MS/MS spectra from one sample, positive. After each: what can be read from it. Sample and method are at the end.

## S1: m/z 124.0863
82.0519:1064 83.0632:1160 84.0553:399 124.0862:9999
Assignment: Composition C6H10N3+; not identified further. Estimated probability 0.97. Elutes at 456 s.
Peak formulas, by exact mass: 124.0862: precursor | 84.0553: C3H6N3+ loss of C3H4

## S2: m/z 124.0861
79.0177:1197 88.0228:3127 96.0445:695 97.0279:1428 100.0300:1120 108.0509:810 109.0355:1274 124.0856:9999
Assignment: Best ion formula, uncertain: C6H10N3+. This scan alone may not settle the call. Elutes at 367 s.

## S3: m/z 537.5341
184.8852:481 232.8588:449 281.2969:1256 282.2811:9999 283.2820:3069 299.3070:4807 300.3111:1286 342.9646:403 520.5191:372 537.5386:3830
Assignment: Composition C34H69N2O2+; not identified further. This scan alone may not settle the call. Elutes at 450 s.

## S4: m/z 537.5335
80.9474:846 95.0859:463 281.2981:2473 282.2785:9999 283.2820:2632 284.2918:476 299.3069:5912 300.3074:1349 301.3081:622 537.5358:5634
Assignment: Tentatively N-[2-(hexadecanoylamino)ethyl]hexadecanamide, CCCCCCCCCCCCCCCC(=O)NCCNC(=O)CCCCCCCCCCCCCCC or a related isomer (C34H68N2O2, [M+H]+). This scan alone may not settle the call. Estimated probability 0.63. Elutes at 451 s.
Ranked candidates for C34H68N2O2 [M+H]+: N-[2-(hexadecanoylamino)ethyl]hexadecanamide, CCCCCCCCCCCCCCCC(=O)NCCNC(=O)CCCCCCCCCCCCCCC 63% | not listed 37%
Peak formulas, by exact mass: 537.5358: precursor | 299.3069: C18H39N2O+ | 284.2918: C18H38NO+ | 282.2785: C18H36NO+ | 95.0859: C7H11+

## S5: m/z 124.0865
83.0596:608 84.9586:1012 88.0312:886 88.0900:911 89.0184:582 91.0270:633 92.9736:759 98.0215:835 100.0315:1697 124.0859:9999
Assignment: Best ion formula, uncertain: C6H10N3+. This scan alone may not settle the call. Elutes at 372 s.

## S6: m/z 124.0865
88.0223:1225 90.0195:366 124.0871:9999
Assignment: Composition C6H10N3+; not identified further. This scan alone may not settle the call. Elutes at 442 s.

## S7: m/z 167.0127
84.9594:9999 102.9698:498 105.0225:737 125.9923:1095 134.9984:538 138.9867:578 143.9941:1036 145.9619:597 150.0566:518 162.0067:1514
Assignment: Reads as inorganic or metal-containing ion. Estimated probability 0.80. Elutes at 305 s.

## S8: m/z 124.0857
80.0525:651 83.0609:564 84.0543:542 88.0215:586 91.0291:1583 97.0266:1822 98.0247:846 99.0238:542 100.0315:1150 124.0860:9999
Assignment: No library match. No formula scored well. Elutes at 377 s.

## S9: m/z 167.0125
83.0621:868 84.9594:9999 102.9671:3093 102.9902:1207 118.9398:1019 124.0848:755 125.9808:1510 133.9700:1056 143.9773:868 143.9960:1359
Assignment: Reads as inorganic or metal-containing ion. Estimated probability 0.80. Elutes at 376 s.

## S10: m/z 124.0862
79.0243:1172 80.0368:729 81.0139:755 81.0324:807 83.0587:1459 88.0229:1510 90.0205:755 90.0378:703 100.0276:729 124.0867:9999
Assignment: Composition C6H10N3+; not identified further. This scan alone may not settle the call. Elutes at 376 s.

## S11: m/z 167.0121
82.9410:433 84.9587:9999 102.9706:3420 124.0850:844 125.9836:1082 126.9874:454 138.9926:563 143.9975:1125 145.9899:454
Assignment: Reads as inorganic or metal-containing ion. Estimated probability 0.80. Elutes at 341 s.

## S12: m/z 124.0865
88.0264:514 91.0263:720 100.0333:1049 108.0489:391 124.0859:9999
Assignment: Best ion formula, uncertain: C6H10N3+. Elutes at 410 s.

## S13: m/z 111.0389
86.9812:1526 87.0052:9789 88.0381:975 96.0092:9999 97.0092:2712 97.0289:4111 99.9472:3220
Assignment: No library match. No formula scored well. Elutes at 311 s.

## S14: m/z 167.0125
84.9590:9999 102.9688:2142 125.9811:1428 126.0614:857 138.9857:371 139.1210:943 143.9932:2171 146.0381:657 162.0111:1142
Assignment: Reads as inorganic or metal-containing ion. Estimated probability 0.80. Elutes at 309 s.

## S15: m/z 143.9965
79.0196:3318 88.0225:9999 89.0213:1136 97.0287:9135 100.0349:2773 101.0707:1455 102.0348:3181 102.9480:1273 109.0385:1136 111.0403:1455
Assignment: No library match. No formula scored well. Elutes at 388 s.

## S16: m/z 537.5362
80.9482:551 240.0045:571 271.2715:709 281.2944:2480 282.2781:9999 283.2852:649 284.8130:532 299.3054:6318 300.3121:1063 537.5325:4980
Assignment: Tentatively N-[2-(hexadecanoylamino)ethyl]hexadecanamide, CCCCCCCCCCCCCCCC(=O)NCCNC(=O)CCCCCCCCCCCCCCC or a related isomer (C34H68N2O2, [M+H]+). Likely class: Fatty Acyls. Estimated probability 0.51. Elutes at 453 s.
Ranked candidates for C34H68N2O2 [M+H]+: N-[2-(hexadecanoylamino)ethyl]hexadecanamide, CCCCCCCCCCCCCCCC(=O)NCCNC(=O)CCCCCCCCCCCCCCC 46% | not listed 54%
Peak formulas, by exact mass: 537.5325: precursor | 299.3054: C18H39N2O+ | 282.2781: C18H36NO+ | 281.2944: C18H37N2+ | 271.2715: C16H35N2O+

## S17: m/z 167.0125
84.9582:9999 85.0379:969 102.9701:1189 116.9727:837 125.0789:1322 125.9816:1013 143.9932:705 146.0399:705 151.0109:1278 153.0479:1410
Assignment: Reads as inorganic or metal-containing ion. This scan alone may not settle the call. Estimated probability 0.65. Elutes at 386 s.

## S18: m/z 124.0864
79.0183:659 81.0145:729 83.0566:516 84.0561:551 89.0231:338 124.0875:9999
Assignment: Best ion formula, uncertain: C6H10N3+. Elutes at 408 s.

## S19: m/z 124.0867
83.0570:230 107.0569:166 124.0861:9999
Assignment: Composition C6H10N3+; not identified further. This scan alone may not settle the call. Elutes at 447 s.

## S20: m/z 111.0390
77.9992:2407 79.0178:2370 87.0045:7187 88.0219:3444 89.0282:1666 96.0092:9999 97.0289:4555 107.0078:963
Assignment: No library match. No formula scored well. Elutes at 308 s.

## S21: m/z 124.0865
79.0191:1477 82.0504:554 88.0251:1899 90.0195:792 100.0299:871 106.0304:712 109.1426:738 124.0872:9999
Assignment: Best ion formula, uncertain: C6H10N3+. Elutes at 376 s.

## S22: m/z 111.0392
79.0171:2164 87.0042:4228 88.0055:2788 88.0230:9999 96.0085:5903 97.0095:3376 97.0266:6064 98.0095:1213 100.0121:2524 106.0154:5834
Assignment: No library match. No formula scored well. Elutes at 343 s.

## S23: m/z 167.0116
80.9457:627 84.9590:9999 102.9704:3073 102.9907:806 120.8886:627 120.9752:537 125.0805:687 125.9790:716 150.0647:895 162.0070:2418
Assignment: Reads as inorganic or metal-containing ion. This scan alone may not settle the call. Estimated probability 0.75. Elutes at 307 s.

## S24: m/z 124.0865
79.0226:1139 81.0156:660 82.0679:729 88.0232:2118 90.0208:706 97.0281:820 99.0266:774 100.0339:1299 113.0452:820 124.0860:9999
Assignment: Best ion formula, uncertain: C6H10N3+. This scan alone may not settle the call. Elutes at 373 s.

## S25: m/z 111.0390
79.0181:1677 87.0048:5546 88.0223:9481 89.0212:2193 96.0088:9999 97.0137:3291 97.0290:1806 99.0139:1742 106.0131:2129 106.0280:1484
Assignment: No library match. No formula scored well. Elutes at 330 s.

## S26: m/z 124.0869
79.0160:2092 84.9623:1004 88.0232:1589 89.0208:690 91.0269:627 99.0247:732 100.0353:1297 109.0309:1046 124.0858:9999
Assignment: Best ion formula, uncertain: C6H10N3+. Elutes at 368 s.

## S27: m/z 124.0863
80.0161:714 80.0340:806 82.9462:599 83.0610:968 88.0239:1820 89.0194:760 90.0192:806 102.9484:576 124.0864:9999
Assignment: Composition C6H10N3+; not identified further. This scan alone may not settle the call. Elutes at 408 s.

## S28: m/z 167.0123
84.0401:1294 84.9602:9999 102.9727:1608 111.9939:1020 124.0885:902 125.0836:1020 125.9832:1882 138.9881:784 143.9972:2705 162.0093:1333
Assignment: Reads as inorganic or metal-containing ion. Estimated probability 0.80. Elutes at 342 s.

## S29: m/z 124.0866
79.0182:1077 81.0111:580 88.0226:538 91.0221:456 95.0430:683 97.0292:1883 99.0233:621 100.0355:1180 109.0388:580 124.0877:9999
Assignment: Best ion formula, uncertain: C6H10N3+. This scan alone may not settle the call. Elutes at 362 s.

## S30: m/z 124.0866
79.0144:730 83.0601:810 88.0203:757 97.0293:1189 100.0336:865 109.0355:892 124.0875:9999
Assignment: Best ion formula, uncertain: C6H10N3+. This scan alone may not settle the call. Elutes at 370 s.

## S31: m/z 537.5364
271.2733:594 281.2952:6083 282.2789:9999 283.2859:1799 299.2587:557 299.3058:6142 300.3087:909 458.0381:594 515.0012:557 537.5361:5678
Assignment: Tentatively N-[2-(hexadecanoylamino)ethyl]hexadecanamide, CCCCCCCCCCCCCCCC(=O)NCCNC(=O)CCCCCCCCCCCCCCC or a related isomer (C34H68N2O2, [M+H]+). Likely class: Fatty Acyls. This scan alone may not settle the call. Estimated probability 0.63. Elutes at 447 s.
Ranked candidates for C34H68N2O2 [M+H]+: N-[2-(hexadecanoylamino)ethyl]hexadecanamide, CCCCCCCCCCCCCCCC(=O)NCCNC(=O)CCCCCCCCCCCCCCC 63% | not listed 37%
Peak formulas, by exact mass: 537.5361: precursor | 299.3058: C18H39N2O+ | 282.2789: C18H36NO+ | 281.2952: C18H37N2+ | 271.2733: C16H35N2O+

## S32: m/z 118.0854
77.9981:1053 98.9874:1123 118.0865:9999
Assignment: Best ion formula, uncertain: C5H12NO2+. This scan alone may not settle the call. Elutes at 317 s.

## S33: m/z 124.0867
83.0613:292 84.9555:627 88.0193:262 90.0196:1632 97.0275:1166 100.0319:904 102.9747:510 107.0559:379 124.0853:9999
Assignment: Best ion formula, uncertain: C6H10N3+. This scan alone may not settle the call. Elutes at 374 s.

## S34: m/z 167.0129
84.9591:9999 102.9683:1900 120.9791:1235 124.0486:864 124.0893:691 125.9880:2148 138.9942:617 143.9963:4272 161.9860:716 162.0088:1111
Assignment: Reads as inorganic or metal-containing ion. Estimated probability 0.80. Elutes at 309 s.

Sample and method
Instrument: maXis
This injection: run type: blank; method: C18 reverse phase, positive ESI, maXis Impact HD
Data set: HMP cultures full set
Keywords: bacteria, cultures, gut
MassIVE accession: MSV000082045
